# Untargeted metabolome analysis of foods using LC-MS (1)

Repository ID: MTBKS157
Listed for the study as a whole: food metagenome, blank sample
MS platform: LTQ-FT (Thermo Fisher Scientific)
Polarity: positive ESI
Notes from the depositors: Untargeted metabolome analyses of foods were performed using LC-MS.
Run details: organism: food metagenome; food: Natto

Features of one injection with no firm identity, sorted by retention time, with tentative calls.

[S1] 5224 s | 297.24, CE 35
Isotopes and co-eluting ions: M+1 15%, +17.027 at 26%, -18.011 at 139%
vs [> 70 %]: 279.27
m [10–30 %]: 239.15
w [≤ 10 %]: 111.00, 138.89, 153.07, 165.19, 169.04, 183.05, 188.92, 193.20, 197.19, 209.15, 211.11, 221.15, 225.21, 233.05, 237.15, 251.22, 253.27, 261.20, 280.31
Ion formula probably C18H33O3+. A better scan would help confirm this.

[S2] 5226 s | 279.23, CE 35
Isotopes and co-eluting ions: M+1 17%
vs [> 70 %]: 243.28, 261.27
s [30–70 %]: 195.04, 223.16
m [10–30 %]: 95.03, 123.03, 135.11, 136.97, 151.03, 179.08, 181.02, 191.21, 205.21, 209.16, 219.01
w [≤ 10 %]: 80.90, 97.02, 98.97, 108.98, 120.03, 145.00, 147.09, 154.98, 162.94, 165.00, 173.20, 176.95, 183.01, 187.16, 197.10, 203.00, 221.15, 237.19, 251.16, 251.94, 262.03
Ion formula probably C18H31O2+. This ion alone may not settle the call.

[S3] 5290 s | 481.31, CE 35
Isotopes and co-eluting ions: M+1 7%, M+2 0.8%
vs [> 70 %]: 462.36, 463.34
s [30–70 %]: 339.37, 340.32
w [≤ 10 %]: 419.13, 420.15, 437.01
Ion formula probably C23H47NO7P+. The selected precursor is its M+1 isotope peak.

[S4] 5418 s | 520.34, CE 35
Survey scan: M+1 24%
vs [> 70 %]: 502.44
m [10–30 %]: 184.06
Ion formula probably C26H51NO7P+.

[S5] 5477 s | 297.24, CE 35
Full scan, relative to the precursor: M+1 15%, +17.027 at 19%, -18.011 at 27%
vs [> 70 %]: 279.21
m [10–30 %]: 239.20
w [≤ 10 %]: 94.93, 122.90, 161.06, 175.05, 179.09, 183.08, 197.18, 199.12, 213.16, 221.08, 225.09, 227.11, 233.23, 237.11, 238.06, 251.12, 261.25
Ion formula probably C18H33O3+. A better scan would help confirm this.

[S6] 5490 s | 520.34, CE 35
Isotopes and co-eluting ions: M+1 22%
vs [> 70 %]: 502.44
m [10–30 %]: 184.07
Ion formula probably C26H51NO7P+.

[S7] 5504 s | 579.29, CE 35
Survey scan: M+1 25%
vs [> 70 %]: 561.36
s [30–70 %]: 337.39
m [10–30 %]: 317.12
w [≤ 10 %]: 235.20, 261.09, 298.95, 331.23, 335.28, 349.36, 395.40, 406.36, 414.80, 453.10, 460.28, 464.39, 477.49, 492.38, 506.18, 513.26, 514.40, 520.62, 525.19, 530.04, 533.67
Ion formula probably C27H48O11P+. This ion alone may not settle the call.

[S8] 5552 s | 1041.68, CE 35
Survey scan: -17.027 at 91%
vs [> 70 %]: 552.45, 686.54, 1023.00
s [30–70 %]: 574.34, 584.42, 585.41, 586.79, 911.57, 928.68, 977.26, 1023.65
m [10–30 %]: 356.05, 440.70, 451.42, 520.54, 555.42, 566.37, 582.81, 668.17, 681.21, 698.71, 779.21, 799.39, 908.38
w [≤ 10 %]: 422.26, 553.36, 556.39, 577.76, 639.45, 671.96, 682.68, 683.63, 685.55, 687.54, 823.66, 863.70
Ion formula probably C48H90N13O12+. The selected precursor is its M+1 isotope peak.
